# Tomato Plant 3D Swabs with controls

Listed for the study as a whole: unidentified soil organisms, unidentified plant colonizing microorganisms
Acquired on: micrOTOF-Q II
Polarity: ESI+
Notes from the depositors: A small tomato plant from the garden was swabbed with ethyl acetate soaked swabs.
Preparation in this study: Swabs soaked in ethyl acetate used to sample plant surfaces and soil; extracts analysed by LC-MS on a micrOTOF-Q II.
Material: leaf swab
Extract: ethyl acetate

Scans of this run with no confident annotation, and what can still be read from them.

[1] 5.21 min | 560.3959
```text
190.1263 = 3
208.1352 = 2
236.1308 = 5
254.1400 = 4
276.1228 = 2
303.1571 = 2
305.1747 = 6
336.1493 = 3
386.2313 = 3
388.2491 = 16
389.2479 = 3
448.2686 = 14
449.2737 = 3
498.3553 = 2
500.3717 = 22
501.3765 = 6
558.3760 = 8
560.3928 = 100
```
Ion C31H55NNaO6+, likely [M+Na]+ of C31H55NO6; structure open.
Peaks:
- 560.3928 precursor
- 500.3717 C29H51NNaO4+
- 448.2686 C23H39NNaO6+
- 388.2491 C21H35NNaO4+
- 386.2313 C21H33NNaO4+
- 236.1308 C13H18NO3+
- 208.1352 C12H18NO2+

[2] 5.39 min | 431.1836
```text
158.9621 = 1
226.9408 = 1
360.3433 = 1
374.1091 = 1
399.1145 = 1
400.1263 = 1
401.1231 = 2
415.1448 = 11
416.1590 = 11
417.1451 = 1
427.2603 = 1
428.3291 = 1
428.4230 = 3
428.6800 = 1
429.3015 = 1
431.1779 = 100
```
[M+H]+ of C26H26N2O2S; best candidate, uncertain: CC(C)(C)c1ccc2oc(-c3ccc(-c4nc5cc(C(C)(C)C)ccc5o4)s3)nc2c1. A better scan would help confirm this.
Possible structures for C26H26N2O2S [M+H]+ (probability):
- CC(C)(C)c1ccc2oc(-c3ccc(-c4nc5cc(C(C)(C)C)ccc5o4)s3)nc2c1: 52%
- CC1(C)CCN2CCC(C)(C)c3c2c1cc1cc(-c2nc4ccccc4s2)c(=O)oc31: 4%
- not listed: 44%
Peaks:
- 431.1779 precursor
- 415.1448 C25H23N2O2S+

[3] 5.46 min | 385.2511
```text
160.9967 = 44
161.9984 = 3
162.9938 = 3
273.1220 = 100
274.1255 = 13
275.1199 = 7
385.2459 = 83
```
Ion C19H37N4S2+, likely [M+H]+ of C19H36N4S2; structure open.
Possible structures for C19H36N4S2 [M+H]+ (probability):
- 6-(dioctylamino)-1H-1,3,5-triazine-2,4-dithione, CCCCCCCCN(CCCCCCCC)c1nc(=S)[nH]c(=S)[nH]1: 10%
- 6-[bis(2-ethylhexyl)amino]-1H-1,3,5-triazine-2,4-dithione, CCCCC(CC)CN(CC(CC)CCCC)c1nc(=S)[nH]c(=S)[nH]1: 6%
- not listed: 84%
Peaks:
- 385.2459 precursor
- 273.1220 C11H21N4S2+

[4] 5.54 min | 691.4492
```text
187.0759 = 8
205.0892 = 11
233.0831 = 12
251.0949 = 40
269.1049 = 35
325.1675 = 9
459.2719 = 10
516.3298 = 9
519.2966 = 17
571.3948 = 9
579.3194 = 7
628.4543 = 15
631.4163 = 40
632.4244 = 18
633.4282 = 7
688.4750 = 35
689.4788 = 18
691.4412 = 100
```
Ion formula probably C37H64NaO10+.
Peaks:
- 691.4412 precursor
- 631.4163 C35H60NaO8+
- 579.3194 C29H48NaO10+
- 571.3948 C33H56NaO6+
- 519.2966 C27H44NaO8+
- 459.2719 C25H40NaO6+
- 269.1049 C13H17O6+
- 251.0949 C13H15O5+
- 233.0831 C13H13O4+
- 205.0892 C12H13O3+

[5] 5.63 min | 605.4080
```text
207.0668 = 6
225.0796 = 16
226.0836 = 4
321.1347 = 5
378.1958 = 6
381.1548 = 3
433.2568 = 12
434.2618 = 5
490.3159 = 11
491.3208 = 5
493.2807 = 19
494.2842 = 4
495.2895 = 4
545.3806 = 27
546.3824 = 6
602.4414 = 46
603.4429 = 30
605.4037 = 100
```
Ion formula probably C33H58NaO8+.

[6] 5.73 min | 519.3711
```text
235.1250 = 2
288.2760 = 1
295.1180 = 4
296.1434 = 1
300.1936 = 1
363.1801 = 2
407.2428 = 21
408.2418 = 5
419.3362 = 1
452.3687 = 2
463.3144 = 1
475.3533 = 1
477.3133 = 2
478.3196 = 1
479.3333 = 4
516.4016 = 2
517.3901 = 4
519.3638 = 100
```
Ion C29H52NaO6+, likely [M+Na]+ of C29H52O6; structure open. A better scan would help confirm this.
Peaks:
- 519.3638 precursor
- 479.3333 C26H48NaO6+
- 419.3362 C23H47O6+
- 407.2428 C21H36NaO6+
- 363.1801 C18H28NaO6+
- 295.1180 C13H20NaO6+

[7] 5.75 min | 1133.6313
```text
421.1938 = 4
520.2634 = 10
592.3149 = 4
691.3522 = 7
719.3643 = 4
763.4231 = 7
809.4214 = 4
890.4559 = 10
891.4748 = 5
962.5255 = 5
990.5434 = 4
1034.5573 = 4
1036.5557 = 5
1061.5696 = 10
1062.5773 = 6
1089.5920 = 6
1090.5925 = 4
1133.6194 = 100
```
Ion formula probably C54H90N6NaO18+.
Peaks:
- 1133.6194 precursor
- 1090.5925 C52H85N5NaO18+

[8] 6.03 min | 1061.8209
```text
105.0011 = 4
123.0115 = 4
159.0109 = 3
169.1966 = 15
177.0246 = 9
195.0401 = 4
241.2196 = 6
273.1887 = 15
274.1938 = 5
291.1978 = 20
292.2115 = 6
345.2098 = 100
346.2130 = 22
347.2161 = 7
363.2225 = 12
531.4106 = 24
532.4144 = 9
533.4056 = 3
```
Ion formula probably C60H117O10S2+. Another ion of the same compound would help confirm this.
Peaks:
- 241.2196 C15H29O2+
- 169.1966 C12H25+
- 105.0011 C3H5O2S+
